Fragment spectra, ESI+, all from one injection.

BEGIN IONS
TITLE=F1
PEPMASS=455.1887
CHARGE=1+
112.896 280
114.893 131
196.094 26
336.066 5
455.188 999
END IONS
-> Ion formula C20H32NaO10+; adduct and structure open. This ion alone may not settle the call. RT 0.3 min.

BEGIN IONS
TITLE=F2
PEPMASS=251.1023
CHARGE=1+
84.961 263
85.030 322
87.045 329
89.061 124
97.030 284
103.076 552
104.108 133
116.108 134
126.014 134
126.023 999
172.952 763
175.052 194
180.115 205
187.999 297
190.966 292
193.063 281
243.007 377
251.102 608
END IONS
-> Fragments with one fitting formula: 104.108 C5H14NO+, 89.061 C4H9O2+, 87.045 C4H7O2+, 85.030 C4H5O2+. RT 0.3 min.

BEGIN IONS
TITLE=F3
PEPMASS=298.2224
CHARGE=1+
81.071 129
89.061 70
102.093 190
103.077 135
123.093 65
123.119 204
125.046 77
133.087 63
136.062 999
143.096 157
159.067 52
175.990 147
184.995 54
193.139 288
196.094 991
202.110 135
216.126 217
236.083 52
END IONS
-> Best ion formula, uncertain: C13H32NO6+. A better scan would help confirm this. Confidence 0.83. RT 0.3 min.
Peak formulas, by exact mass: m/z 81.071 C6H9+ | m/z 89.061 C4H9O2+ | m/z 103.077 C5H11O2+ | m/z 123.119 C9H15+ | m/z 125.046 C3H9O5+ | m/z 159.067 C7H11O4+

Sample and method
Source: Homo sapiens
Instrument: Q Exactive
Preparation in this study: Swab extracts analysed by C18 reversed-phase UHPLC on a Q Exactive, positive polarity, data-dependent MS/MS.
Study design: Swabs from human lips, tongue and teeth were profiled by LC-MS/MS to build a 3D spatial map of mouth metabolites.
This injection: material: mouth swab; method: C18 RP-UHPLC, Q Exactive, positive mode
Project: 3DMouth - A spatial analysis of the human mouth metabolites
